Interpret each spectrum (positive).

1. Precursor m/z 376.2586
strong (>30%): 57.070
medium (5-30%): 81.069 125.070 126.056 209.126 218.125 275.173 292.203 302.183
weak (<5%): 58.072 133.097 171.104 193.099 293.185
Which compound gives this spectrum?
Fragments: 81.069 C6H9+, 57.070 C4H9+. Tentatively CC(C)(C)C(=O)Nc1cc(NC(=O)C(C)(C)C)cc(NC(=O)C(C)(C)C)c1 or a related isomer (C21H33N3O3, [M+H]+). Likely class: Benzene and substituted derivatives. Elutes at 2.8 min.
Chance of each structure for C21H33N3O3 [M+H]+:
  CC(C)(C)C(=O)Nc1cc(NC(=O)C(C)(C)C)cc(NC(=O)C(C)(C)C)c1 (39%)
  CC(C)CC(=O)Nc1cc(NC(=O)C(C)(C)C)cc(NC(=O)C(C)(C)C)c1 (5%)
  N-[3,5-bis(2-methylbutanoylamino)phenyl]-2-methylbutanamide, CCC(C)C(=O)Nc1cc(NC(=O)C(C)CC)cc(NC(=O)C(C)CC)c1 (4%)
  other (52%)

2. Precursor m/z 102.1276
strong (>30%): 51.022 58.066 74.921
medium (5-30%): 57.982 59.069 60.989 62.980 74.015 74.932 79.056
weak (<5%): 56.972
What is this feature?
The ion is C6H16N+. This scan alone may not settle the call. Elutes at 0.2 min.

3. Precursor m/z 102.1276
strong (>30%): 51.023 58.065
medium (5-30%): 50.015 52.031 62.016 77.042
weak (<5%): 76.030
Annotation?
C6H16N+; most likely C6H15N as [M+H]+. No structure assigned. Elutes at 2.3 min.

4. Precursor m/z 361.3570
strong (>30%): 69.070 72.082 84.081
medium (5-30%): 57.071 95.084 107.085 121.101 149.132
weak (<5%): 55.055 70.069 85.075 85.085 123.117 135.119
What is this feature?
Assigned ions: 72.082 C4H10N+, 69.070 C5H9+. C24H45N2+; most likely C24H44N2 as [M+H]+. No structure assigned. Elutes at 2.7 min.

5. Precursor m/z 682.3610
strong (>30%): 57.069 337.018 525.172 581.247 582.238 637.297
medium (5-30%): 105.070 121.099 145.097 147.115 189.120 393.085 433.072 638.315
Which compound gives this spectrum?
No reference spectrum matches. No formula scored well. Small ions: 105.070 C8H9+, 57.069 C4H9+. Elutes at 4.2 min.

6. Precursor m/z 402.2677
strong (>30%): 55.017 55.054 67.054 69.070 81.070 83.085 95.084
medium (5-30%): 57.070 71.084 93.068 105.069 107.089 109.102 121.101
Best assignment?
Peaks explained: 81.070 C6H9+, 69.070 C5H9+, 67.054 C5H7+, 55.054 C4H7+. Ion formula probably C21H40NO4S+. Elutes at 2.5 min.

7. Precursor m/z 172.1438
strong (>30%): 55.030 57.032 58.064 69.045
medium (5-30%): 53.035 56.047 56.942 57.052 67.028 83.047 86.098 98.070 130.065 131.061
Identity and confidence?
Peaks explained: 98.070 C4H8N3+, 69.045 C3H5N2+, 58.064 C3H8N+, 55.030 C2H3N2+. Ion formula probably C8H18N3O+. Elutes at 1.3 min.

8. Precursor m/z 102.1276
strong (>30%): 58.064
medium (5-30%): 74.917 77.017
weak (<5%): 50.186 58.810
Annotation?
C6H16N+; most likely C6H15N as [M+H]+. No structure assigned. Likely class: Organonitrogen compounds. Elutes at 4.1 min.
Chance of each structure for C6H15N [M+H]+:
  Triethylamine, CCN(CC)CC (37%)
  1,3-Dimethylbutylamine, CC(C)CC(C)N (14%)
  Dipropylamine, CCCNCCC (8%)
  other (41%)

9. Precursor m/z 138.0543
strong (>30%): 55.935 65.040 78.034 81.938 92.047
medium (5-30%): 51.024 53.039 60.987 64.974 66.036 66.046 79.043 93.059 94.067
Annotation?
The ion is C7H8NO2+. This scan alone may not settle the call. Elutes at 0.2 min.

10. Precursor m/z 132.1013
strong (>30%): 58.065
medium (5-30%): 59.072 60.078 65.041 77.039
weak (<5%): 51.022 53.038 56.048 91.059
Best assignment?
Main product ions: 58.065 C3H8N+, 53.038 C4H5+. C6H14NO2+; most likely C6H13NO2 as [M+H]+. No structure assigned. Elutes at 2.8 min.
Chance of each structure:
  Alanine betaine, CC(C(=O)[O-])[N+](C)(C)C as [M+H]+ (33%)
  (2-methoxy-2-oxoethyl)-trimethylazanium, COC(=O)C[N+](C)(C)C as [M]+ (7%)
  Beta-alanine betaine, C[N+](C)(C)CCC(=O)[O-] as [M+H]+ (4%)
  (3-hydroxy-2-oxopropyl)-trimethylazanium, C[N+](C)(C)CC(=O)CO as [M]+ (4%)
  other (52%)

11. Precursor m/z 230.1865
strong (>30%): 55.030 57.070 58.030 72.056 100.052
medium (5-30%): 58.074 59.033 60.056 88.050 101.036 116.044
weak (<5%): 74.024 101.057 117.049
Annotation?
Fragments: 116.044 C3H6N3O2+, 101.036 C3H5N2O2+, 58.030 C2H4NO+, 57.070 C4H9+, 55.030 C2H3N2+. C11H24N3O2+; most likely C11H23N3O2 as [M+H]+. No structure assigned. Elutes at 2.1 min.
Chance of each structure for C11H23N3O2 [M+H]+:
  octyl 2-(diaminomethylideneamino)acetate, CCCCCCCCOC(=O)CN=C(N)N (16%)
  other (84%)

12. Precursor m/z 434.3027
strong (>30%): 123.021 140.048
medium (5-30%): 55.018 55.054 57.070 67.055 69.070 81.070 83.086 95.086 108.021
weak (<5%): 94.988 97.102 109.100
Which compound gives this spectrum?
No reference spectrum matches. Ranked ion formulas (unconfirmed): C22H45NO5P+ (score 0.48, explains 95%). Small ions: 95.086 C7H11+, 81.070 C6H9+, 69.070 C5H9+, 57.070 C4H9+, 55.054 C4H7+. Elutes at 3.1 min.

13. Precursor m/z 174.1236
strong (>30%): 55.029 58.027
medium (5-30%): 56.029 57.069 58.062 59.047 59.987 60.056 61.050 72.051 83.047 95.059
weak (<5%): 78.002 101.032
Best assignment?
The ion is C7H16N3O2+. This scan alone may not settle the call. Elutes at 0.9 min.

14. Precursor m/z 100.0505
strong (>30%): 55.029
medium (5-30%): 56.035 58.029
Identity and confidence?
Main product ions: 58.029 C2H4NO+, 55.029 C2H3N2+. The ion is C3H6N3O+. May be an in-source fragment. Elutes at 1.5 min.

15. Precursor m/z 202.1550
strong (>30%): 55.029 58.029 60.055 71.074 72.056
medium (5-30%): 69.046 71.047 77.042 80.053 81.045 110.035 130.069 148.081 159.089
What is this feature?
Ion formula probably C9H20N3O2+. This scan alone may not settle the call. Elutes at 1.4 min.

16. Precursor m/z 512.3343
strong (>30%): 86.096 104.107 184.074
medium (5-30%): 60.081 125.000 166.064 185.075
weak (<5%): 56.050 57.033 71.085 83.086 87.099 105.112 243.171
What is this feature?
Main product ions: 125.000 C2H6O4P+, 104.107 C5H14NO+, 86.096 C5H12N+. A weak lead: LPC 16:0;O, C24H50NO8P, [M+H]+. Elutes at 2.9 min.

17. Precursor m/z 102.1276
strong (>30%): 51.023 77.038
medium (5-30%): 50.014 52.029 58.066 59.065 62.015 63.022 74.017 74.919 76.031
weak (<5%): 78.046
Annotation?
The ion is C6H16N+. This scan alone may not settle the call. Elutes at 2.8 min.

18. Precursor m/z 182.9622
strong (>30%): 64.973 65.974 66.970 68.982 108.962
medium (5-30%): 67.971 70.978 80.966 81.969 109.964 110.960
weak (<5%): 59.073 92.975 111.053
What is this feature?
Likely inorganic or metal-containing ion. Elutes at 0.2 min.

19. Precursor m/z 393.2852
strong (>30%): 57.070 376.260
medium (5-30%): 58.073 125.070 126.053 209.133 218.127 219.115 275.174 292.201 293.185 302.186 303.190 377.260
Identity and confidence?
Main product ions: 376.260 C21H34N3O3+, 293.185 C16H25N2O3+, 292.201 C16H26N3O2+, 218.127 C12H16N3O+, 209.133 C16H17+, 57.070 C4H9+. Tentatively CC(C)(C)C(=O)Nc1cc(NC(=O)C(C)(C)C)cc(NC(=O)C(C)(C)C)c1 (C21H33N3O3, [M+NH4]+). Elutes at 2.7 min.
Chance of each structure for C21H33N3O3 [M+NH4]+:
  CC(C)(C)C(=O)Nc1cc(NC(=O)C(C)(C)C)cc(NC(=O)C(C)(C)C)c1 (70%)
  CC(C)(C)C(=O)Nc1cccc(NC(=O)C(C)(C)C)c1NC(=O)C(C)(C)C (4%)
  other (26%)

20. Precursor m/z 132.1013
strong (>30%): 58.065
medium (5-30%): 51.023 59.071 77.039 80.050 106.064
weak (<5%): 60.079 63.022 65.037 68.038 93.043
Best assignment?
The ion is C6H14NO2+. This scan alone may not settle the call. Elutes at 1.8 min.
Chance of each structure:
  Alanine betaine, CC(C(=O)[O-])[N+](C)(C)C as [M+H]+ (30%)
  (2-methoxy-2-oxoethyl)-trimethylazanium, COC(=O)C[N+](C)(C)C as [M]+ (6%)
  Beta-alanine betaine, C[N+](C)(C)CCC(=O)[O-] as [M+H]+ (4%)
  (3-hydroxy-2-oxopropyl)-trimethylazanium, C[N+](C)(C)CC(=O)CO as [M]+ (3%)
  other (57%)

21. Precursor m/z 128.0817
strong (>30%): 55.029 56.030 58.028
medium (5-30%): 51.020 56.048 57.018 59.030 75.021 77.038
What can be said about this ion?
The ion is C5H10N3O+. This scan alone may not settle the call. Much of the strong signal is not assigned to this ion. Elutes at 1.6 min.

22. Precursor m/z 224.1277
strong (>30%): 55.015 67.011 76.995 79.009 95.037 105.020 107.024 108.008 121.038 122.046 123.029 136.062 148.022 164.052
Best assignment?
Ion formula probably C12H18NO3+. This scan alone may not settle the call. Much of the strong signal is not assigned to this ion. Elutes at 2.2 min.

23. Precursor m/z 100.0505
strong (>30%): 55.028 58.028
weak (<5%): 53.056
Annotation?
Assigned ions: 58.028 C2H4NO+, 55.028 C2H3N2+. C3H6N3O+; most likely C3H5N3O as [M+H]+. No structure assigned. Elutes at 0.9 min.
Chance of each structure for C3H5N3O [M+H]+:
  2-amino-1,4-dihydroimidazol-5-one, NC1=NC(=O)CN1 (6%)
  3-hydrazinylideneprop-2-enamide, NN=C=CC(N)=O (4%)
  other (90%)

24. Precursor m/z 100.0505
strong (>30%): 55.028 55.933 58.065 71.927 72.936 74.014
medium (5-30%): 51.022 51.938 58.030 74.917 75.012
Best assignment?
The ion is C3H6N3O+. This scan alone may not settle the call. Much of the strong signal is not assigned to this ion. Elutes at 1.4 min.

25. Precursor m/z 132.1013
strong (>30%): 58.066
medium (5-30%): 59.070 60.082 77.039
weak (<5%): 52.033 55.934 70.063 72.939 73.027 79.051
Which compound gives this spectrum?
The ion is C6H14NO2+. This scan alone may not settle the call. Elutes at 0.2 min.
Chance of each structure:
  Alanine betaine, CC(C(=O)[O-])[N+](C)(C)C as [M+H]+ (26%)
  (2-methoxy-2-oxoethyl)-trimethylazanium, COC(=O)C[N+](C)(C)C as [M]+ (5%)
  Beta-alanine betaine, C[N+](C)(C)CCC(=O)[O-] as [M+H]+ (4%)
  (3-hydroxy-2-oxopropyl)-trimethylazanium, C[N+](C)(C)CC(=O)CO as [M]+ (3%)
  other (62%)

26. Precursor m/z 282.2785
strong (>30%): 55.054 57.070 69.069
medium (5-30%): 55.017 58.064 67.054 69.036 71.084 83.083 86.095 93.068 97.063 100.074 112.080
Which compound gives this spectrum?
Fragment formulas: 69.069 C5H9+, 67.054 C5H7+, 57.070 C4H9+, 55.054 C4H7+. C18H36NO+; most likely C18H35NO as [M+H]+. No structure assigned. Likely class: Fatty Acyls. Elutes at 4.2 min.

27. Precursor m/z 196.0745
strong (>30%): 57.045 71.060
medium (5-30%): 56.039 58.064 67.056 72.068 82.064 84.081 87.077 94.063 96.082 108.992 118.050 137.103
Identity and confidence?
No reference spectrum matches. Ranked ion formulas (unconfirmed): C5H14N3O3S+ (score 0.14, explains 52%). Small ions: 118.050 C4H8NO3+, 84.081 C5H10N+, 71.060 C3H7N2+, 58.064 C3H8N+, 57.045 C2H5N2+. Elutes at 0.3 min.

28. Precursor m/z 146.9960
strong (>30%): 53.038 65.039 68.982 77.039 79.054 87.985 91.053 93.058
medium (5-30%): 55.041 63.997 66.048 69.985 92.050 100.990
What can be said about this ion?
Likely inorganic or metal-containing ion. This scan alone may not settle the call. Elutes at 0.7 min.

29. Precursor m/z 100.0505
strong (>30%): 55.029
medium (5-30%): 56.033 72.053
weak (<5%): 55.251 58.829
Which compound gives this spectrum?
The ion is C3H6N3O+. May be an in-source fragment. Elutes at 1.5 min.

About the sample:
Organism listed for the study: Marine sponges, algae and tunicates
Study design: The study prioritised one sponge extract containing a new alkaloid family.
Sample: extract: n-BuOH partition of EtOH extract; material: marine sponge n-BuOH extract; method: UPLC-QTOF MS/MS, Agilent 6545
Study: Marine Specimens Lab
